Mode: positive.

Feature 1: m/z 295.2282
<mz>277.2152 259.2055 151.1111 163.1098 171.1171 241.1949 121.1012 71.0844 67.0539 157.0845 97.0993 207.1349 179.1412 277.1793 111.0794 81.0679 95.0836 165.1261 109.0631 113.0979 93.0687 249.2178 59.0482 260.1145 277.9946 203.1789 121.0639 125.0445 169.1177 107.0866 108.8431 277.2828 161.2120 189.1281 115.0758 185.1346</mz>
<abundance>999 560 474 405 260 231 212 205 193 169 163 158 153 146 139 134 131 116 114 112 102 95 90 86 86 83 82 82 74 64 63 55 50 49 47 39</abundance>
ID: Likely formula C18H30O3 ([M+H]+, ion C18H31O3+). RT 394 s.
Annotated peaks: 59.0482 = C3H7O+; 67.0539 = C5H7+; 71.0844 = C5H11+; 93.0687 = C7H9+; 109.0631 = C7H9O+; 111.0794 = C7H11O+; 121.0639 = C8H9O+; 121.1012 = C9H13+; 151.1111 = C10H15O+; 157.0845 = C8H13O3+; 163.1098 = C11H15O+; 165.1261 = C11H17O+; 179.1412 = C12H19O+; 203.1789 = C15H23+; 277.2152 = C18H29O2+

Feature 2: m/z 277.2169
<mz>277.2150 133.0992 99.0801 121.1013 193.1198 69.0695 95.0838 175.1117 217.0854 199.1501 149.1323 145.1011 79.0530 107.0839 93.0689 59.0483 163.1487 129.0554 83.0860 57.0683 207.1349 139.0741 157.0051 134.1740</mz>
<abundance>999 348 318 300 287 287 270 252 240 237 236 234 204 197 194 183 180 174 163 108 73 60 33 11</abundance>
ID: Tentative composition C18H29O2+. RT 394 s.
Annotated peaks: 59.0483 = C3H7O+; 69.0695 = C5H9+; 79.0530 = C6H7+; 83.0860 = C6H11+; 93.0689 = C7H9+; 99.0801 = C6H11O+; 107.0839 = C8H11+; 121.1013 = C9H13+; 139.0741 = C8H11O2+; 145.1011 = C11H13+; 149.1323 = C11H17+; 277.2150 = C18H29O2+ precursor

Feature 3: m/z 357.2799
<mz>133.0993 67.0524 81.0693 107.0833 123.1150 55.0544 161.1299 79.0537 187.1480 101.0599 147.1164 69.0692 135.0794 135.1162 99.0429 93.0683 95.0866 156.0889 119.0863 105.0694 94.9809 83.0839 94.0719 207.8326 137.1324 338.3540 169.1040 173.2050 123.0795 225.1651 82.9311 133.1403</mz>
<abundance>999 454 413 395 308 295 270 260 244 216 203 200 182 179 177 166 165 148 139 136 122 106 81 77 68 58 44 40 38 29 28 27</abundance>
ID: Ion formula C24H37O2+; adduct and structure open. RT 395 s.

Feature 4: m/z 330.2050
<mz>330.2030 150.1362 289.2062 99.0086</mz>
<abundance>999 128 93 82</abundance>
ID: Ion formula C18H29NNaO3+; adduct and structure open. This ion alone may not settle the call. RT 397 s.

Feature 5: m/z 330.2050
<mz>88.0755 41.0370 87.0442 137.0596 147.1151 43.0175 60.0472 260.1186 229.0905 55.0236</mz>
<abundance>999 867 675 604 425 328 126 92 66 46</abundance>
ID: [M+Na]+ of C18H29NO3, probably Dihydrocapsaicin, COc1cc(CNC(=O)CCCCCCC(C)C)ccc1O. This ion alone may not settle the call. RT 399 s.
Annotated peaks: 43.0175 = C2H3O+; 87.0442 = C4H7O2+; 88.0755 = C4H10NO+; 137.0596 = C8H9O2+ (*Cc1ccc(O)c(OC)c1); 147.1151 = C11H15+

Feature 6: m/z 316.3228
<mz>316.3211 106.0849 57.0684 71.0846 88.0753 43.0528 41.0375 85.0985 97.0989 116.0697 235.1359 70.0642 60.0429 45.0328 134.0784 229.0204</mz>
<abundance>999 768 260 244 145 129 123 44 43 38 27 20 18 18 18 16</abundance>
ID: Fragments with one fitting formula: 106.0849 C4H12NO2+, 88.0753 C4H10NO+, 71.0846 C5H11+, 41.0375 C3H5+. No confident formula. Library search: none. RT 400 s.

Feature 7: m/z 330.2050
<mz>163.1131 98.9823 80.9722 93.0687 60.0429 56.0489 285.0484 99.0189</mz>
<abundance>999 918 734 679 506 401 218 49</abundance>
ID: Ion formula C18H29NNaO3+; adduct and structure open. This ion alone may not settle the call. Much of the strong signal is not assigned to this ion. RT 401 s.

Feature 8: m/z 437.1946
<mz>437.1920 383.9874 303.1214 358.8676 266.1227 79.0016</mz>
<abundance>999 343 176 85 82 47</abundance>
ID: Tentative composition C24H30NaO6+. RT 404 s.

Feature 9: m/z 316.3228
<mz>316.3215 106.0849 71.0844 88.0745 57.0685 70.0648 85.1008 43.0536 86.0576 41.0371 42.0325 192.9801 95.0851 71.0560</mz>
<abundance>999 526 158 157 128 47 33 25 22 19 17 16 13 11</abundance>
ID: Candidate ion formulas, none certain: C19H42NO2+, score 0.79. If C19H42NO2+: main product ions: 106.0849 C4H12NO2+, 88.0745 C4H10NO+, 85.1008 C6H13+, 71.0844 C5H11+, 70.0648 C4H8N+, 43.0536 C3H7+. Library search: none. RT 404 s.

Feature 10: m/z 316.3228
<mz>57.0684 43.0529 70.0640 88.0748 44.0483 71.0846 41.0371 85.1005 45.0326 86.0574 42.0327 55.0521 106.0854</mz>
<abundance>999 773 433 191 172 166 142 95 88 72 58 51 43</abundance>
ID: Likely formula C19H41NO2 ([M+H]+, ion C19H42NO2+). RT 404 s.

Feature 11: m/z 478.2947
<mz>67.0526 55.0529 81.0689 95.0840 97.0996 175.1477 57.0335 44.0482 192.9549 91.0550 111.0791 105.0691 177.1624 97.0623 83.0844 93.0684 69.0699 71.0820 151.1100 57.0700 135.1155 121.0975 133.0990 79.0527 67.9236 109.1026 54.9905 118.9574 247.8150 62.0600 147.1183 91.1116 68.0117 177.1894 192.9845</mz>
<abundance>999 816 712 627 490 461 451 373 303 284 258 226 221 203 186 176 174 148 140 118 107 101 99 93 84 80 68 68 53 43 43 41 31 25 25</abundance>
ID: Ion formula C23H45NO7P+; adduct and structure open. RT 406 s.
Annotated peaks: 44.0482 = C2H6N+; 55.0529 = C4H7+; 57.0335 = C3H5O+; 57.0700 = C4H9+; 62.0600 = C2H8NO+; 69.0699 = C5H9+; 79.0527 = C6H7+; 81.0689 = C6H9+; 83.0844 = C6H11+; 93.0684 = C7H9+; 95.0840 = C7H11+; 97.0996 = C7H13+; 105.0691 = C8H9+; 111.0791 = C7H11O+; 135.1155 = C10H15+; 151.1100 = C10H15O+; 175.1477 = C13H19+; 177.1624 = C13H21+

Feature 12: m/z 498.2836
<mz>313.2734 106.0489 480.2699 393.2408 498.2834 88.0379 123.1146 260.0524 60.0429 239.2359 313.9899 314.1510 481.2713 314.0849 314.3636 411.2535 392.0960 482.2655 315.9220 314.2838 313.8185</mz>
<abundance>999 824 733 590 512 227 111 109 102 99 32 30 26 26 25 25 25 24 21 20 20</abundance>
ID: Fragments with one fitting formula: 106.0489 C3H8NO3+, 88.0379 C3H6NO2+. Candidate ion formulas, none certain: C27H41NNaO6+, score 0.23. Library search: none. RT 408 s.

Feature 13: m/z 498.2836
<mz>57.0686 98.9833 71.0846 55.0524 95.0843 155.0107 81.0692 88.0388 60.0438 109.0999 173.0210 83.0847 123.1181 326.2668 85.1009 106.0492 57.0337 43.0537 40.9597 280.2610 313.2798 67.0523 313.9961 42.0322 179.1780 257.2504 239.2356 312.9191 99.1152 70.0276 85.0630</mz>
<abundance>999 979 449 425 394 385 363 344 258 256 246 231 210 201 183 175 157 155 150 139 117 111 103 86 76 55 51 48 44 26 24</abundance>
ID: A weak lead: LPS 16:0, C22H44NO9P, [M+H]+. RT 408 s.
Annotated peaks: 43.0537 = C3H7+; 57.0337 = C3H5O+; 57.0686 = C4H9+; 60.0438 = C2H6NO+; 71.0846 = C5H11+; 81.0692 = C6H9+; 83.0847 = C6H11+; 85.1009 = C6H13+; 88.0388 = C3H6NO2+; 95.0843 = C7H11+; 98.9833 = H4O4P+; 99.1152 = C7H15+; 106.0492 = C3H8NO3+; 109.0999 = C8H13+; 179.1780 = C13H23+; 239.2356 = C16H31O+; 280.2610 = C18H34NO+; 326.2668 = C19H36NO3+

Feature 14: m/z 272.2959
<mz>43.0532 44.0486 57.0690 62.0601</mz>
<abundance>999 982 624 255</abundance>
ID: Likely formula C17H37NO ([M+H]+, ion C17H38NO+). RT 409 s.
Annotated peaks: 43.0532 = C3H7+; 44.0486 = C2H6N+; 57.0690 = C4H9+; 62.0601 = C2H8NO+
Candidates for C17H37NO [M+H]+, with the chance of each: CCCCCCCCCCCCCC(C)NCCO (in silico) (10%); something else (90%)

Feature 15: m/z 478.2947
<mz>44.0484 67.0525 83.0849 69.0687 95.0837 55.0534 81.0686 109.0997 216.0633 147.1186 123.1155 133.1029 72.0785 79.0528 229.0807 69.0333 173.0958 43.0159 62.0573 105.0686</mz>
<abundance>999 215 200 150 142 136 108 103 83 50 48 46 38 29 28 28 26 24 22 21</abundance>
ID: Likely formula C23H44NO7P ([M+H]+, ion C23H45NO7P+). Class: Glycerophospholipids. RT 410 s.
Annotated peaks: 44.0484 = C2H6N+; 55.0534 = C4H7+; 69.0687 = C5H9+; 81.0686 = C6H9+; 83.0849 = C6H11+; 109.0997 = C8H13+; 123.1155 = C9H15+; 216.0633 = C12H10NO3+

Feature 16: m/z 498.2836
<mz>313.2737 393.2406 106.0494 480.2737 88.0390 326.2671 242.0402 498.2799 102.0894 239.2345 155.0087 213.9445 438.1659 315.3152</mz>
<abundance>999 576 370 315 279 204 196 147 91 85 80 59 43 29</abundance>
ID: Ion formula C22H45NO9P+; adduct and structure open. A better scan would help confirm this. RT 410 s.

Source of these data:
Organism: Aspergillus parvulus
Mass spectrometer: 6545 Q-TOF LC/MS
Medium: malt extract autolysate agar
Strain: IBT 22039
Setting: agar plate screening
Data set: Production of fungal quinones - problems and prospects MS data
Keywords: Penicillium, quinones, toluquinone, terreic acid, anthraquinones
Accession: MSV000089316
